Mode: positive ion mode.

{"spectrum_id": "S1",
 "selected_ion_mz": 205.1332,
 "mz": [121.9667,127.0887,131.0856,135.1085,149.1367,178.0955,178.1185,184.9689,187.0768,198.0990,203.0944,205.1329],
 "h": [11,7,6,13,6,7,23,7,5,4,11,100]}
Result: Best ion formula, uncertain: C10H18N2NaO+. A better scan would help confirm this. tR 3.5 min.

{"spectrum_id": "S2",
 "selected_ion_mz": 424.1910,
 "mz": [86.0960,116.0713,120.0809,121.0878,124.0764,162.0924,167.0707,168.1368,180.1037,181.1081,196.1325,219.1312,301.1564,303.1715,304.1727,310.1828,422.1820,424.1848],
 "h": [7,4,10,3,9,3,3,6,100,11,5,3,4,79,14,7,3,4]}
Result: Fragments with one fitting formula: 120.0809 C8H10N+, 86.0960 C5H12N+. tR 3.3 min.

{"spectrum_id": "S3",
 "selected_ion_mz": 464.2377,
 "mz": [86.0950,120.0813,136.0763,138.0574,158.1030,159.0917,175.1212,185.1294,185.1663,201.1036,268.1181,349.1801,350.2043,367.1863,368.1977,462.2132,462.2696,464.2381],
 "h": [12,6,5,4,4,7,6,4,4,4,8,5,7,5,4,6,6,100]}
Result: Ion formula C21H35N3NaO7+; adduct and structure open. Likely class: Carboxylic acids and derivatives. Another ion of the same compound would help confirm this. Estimated probability 0.94. tR 3.5 min.

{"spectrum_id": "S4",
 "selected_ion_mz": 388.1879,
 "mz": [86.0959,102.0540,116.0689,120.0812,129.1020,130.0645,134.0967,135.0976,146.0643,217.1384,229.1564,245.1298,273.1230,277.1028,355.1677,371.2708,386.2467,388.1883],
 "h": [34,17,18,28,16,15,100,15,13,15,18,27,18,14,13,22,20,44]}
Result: Best ion formula, uncertain: C20H26N3O5+. Estimated probability 0.57. tR 3.5 min.

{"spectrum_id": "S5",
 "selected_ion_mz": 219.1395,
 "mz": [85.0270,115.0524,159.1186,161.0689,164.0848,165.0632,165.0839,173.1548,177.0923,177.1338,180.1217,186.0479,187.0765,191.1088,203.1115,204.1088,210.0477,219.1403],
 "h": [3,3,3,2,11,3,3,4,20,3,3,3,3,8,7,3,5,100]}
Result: Precursor loses C2H4 to 191.1088, C3H6 to 177.0923, C2H4O2 to 159.1186. Fragments with one fitting formula: 159.1186 C12H15+. tR 3.4 min.

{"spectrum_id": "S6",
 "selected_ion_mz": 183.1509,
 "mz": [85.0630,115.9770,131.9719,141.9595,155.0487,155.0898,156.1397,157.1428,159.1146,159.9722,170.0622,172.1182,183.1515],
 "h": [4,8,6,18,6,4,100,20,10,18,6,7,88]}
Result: C10H19N2O+; most likely C10H18N2O as [M+H]+. No structure assigned. A better scan would help confirm this. Estimated probability 0.87. tR 3.5 min.

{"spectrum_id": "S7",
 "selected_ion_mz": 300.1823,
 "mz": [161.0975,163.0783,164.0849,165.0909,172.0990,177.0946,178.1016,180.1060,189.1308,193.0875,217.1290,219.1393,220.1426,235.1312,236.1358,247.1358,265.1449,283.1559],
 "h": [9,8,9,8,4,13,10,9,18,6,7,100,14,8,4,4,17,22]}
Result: Best ion formula, uncertain: C15H26NO5+. A better scan would help confirm this. Estimated probability 0.80. tR 3.4 min.

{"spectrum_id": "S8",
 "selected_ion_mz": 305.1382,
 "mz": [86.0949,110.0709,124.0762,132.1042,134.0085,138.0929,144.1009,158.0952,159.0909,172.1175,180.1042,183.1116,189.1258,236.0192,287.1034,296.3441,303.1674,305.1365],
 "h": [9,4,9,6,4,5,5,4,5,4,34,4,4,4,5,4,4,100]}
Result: Fragments with one fitting formula: 138.0929 C8H12NO+. tR 3.4 min.

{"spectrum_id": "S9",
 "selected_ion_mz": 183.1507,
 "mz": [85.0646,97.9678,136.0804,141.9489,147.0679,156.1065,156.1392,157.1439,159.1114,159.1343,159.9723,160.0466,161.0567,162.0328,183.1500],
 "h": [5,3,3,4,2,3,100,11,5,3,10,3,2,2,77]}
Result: C10H19N2O+; most likely C10H18N2O as [M+H]+. No structure assigned. A better scan would help confirm this. Estimated probability 0.90. tR 3.5 min.

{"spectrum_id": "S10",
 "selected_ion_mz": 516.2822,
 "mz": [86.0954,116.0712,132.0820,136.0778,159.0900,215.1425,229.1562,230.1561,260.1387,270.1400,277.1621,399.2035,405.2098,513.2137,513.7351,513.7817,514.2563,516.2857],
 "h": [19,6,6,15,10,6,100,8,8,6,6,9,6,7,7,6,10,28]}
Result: Fragments with one fitting formula: 132.0820 C9H10N+, 116.0712 C5H10NO2+. tR 3.5 min.

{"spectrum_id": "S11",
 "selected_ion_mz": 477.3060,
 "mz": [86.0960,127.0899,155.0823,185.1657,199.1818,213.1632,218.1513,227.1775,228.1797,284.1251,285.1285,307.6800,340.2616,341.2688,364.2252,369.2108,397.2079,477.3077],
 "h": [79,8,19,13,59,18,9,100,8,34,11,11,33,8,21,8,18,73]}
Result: Fragments with one fitting formula: 86.0960 C5H12N+. Often a marker: 86.0960 (leucine or isoleucine immonium); isomers are possible. tR 3.4 min.

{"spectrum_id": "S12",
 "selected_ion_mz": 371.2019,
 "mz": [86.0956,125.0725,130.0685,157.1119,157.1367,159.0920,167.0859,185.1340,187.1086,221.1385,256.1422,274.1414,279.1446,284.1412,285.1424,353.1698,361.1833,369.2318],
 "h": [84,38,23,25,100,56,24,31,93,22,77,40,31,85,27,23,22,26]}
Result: Fragments with one fitting formula: 159.0920 C10H11N2+, 125.0725 C6H9N2O+, 86.0956 C5H12N+. Often a marker: 159.0920 (tryptophan immonium), 86.0956 (leucine or isoleucine immonium); isomers are possible. tR 3.4 min.

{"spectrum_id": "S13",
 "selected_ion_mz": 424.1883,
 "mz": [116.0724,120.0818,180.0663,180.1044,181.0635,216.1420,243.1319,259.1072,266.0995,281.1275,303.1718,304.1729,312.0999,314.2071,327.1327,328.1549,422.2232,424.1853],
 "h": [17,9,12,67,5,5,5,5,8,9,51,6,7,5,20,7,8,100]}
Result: Fragments with one fitting formula: 120.0818 C8H10N+, 116.0724 C5H10NO2+. tR 3.4 min.

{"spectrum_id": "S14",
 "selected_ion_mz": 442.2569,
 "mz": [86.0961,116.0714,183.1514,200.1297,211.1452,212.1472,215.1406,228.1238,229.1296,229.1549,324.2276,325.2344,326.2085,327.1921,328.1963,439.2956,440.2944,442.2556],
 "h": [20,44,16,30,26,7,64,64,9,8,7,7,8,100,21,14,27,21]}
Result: [M+H]+ of C21H35N3O7; a weak lead is COC(=O)CCC(=O)NC(CC(C)C)C(=O)NC(C(=O)N1CCCC1C(=O)O)C(C)C or something close to it. Likely class: Carboxylic acids and derivatives. Estimated probability 0.52. tR 3.5 min.
Ranked candidates for C21H35N3O7 [M+H]+: COC(=O)CCC(=O)NC(CC(C)C)C(=O)NC(C(=O)N1CCCC1C(=O)O)C(C)C (11%); CC(C)CC(NC(=O)CCCC(=O)O)C(=O)NC(C(=O)N1CCCC1C(=O)O)C(C)C (in silico) (3%); other (86%)

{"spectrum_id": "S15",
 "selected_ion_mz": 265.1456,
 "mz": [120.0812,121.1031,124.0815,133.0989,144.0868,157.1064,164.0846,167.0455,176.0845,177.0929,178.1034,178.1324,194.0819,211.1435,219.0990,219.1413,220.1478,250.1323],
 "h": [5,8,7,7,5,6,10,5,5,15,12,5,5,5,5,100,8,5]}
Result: Best ion formula, uncertain: C15H21O4+. tR 3.4 min.

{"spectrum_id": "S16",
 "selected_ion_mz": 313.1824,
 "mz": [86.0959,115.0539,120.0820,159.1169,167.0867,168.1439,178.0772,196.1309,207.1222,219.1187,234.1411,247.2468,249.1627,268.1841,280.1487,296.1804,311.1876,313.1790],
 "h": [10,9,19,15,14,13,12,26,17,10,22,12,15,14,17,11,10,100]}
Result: Fragments with one fitting formula: 120.0820 C8H10N+, 86.0959 C5H12N+. Often a marker: 120.0820 (phenylalanine immonium), 86.0959 (leucine or isoleucine immonium); isomers are possible. tR 3.5 min.

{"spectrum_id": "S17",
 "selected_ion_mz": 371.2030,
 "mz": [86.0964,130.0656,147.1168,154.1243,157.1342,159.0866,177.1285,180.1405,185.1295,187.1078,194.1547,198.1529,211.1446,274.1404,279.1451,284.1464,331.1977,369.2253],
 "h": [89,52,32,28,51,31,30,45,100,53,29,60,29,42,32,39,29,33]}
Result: Fragments with one fitting formula: 154.1243 C9H16NO+, 130.0656 C9H8N+, 86.0964 C5H12N+. Often a marker: 130.0656 (indole methylene), 86.0964 (leucine or isoleucine immonium); isomers are possible. tR 3.5 min.

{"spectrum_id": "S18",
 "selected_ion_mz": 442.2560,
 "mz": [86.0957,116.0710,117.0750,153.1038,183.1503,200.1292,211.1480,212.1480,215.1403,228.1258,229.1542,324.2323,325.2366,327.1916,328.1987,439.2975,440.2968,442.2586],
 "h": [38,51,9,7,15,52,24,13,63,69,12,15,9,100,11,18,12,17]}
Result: [M+H]+ of C21H35N3O7; a weak lead is COC(=O)CCC(=O)NC(CC(C)C)C(=O)NC(C(=O)N1CCCC1C(=O)O)C(C)C or something close to it. Likely class: Carboxylic acids and derivatives. Estimated probability 0.52. tR 3.4 min.
Ranked candidates for C21H35N3O7 [M+H]+: COC(=O)CCC(=O)NC(CC(C)C)C(=O)NC(C(=O)N1CCCC1C(=O)O)C(C)C (11%); CC(C)CC(NC(=O)CCCC(=O)O)C(=O)NC(C(=O)N1CCCC1C(=O)O)C(C)C (in silico) (3%); other (86%)

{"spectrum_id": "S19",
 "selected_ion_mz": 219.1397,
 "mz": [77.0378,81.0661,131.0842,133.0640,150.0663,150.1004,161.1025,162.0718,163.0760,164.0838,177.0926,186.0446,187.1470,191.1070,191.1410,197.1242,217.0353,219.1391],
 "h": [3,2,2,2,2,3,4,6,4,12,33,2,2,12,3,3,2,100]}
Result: Best ion formula, uncertain: C14H19O2+. Estimated probability 0.87. tR 3.4 min.

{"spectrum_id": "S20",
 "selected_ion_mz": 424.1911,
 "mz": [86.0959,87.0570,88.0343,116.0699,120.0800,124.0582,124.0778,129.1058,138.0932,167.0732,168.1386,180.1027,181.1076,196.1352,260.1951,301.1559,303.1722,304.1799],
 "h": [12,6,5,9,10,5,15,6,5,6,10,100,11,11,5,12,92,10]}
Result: Fragments with one fitting formula: 116.0699 C5H10NO2+, 87.0570 C3H7N2O+, 86.0959 C5H12N+. tR 3.4 min.

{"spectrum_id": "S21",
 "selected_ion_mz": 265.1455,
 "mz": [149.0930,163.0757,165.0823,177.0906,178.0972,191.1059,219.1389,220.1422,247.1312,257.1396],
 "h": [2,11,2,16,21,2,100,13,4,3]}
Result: Ion formula C15H21O4+; adduct and structure open. A better scan would help confirm this. Estimated probability 0.92. tR 3.3 min.

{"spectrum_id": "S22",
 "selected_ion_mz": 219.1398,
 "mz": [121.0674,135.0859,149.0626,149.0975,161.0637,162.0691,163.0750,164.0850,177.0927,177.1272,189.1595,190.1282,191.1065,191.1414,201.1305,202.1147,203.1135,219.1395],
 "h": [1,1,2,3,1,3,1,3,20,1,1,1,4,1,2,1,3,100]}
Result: Best ion formula, uncertain: C14H19O2+. Estimated probability 0.61. tR 3.3 min.

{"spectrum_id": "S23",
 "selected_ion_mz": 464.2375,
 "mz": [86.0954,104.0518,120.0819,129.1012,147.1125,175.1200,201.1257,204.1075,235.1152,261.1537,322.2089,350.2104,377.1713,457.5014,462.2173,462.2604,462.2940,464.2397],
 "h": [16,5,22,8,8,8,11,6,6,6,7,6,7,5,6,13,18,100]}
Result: Best ion formula, uncertain: C21H35N3NaO7+. Another ion of the same compound would help confirm this. tR 3.5 min.

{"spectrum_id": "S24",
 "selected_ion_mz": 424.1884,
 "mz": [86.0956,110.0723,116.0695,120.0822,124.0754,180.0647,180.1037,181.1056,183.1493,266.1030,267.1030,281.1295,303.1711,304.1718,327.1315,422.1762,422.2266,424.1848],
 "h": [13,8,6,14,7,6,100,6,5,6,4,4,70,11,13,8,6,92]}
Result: Best ion formula, uncertain: C21H27N3NaO5+. Another ion of the same compound would help confirm this. Estimated probability 0.61. tR 3.4 min.

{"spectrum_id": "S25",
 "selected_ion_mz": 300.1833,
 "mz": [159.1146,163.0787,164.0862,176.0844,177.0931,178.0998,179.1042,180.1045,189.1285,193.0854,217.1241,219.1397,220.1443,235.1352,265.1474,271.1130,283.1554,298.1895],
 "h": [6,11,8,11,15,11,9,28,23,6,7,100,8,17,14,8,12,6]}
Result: Best ion formula, uncertain: C15H26NO5+. A better scan would help confirm this. Estimated probability 0.79. tR 3.4 min.

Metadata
Source: Mus musculus
MS platform: maXis
Strain: C57Bl/6
Treatment: high-fat diet
Method: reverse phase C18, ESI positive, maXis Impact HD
Material: feces
Extract: ethanol-water (9:1)
Genotype: Rag1 knockout
Health: NASH, obese, no b or t cells
Time: 11 months
Antibiotics: none
Project: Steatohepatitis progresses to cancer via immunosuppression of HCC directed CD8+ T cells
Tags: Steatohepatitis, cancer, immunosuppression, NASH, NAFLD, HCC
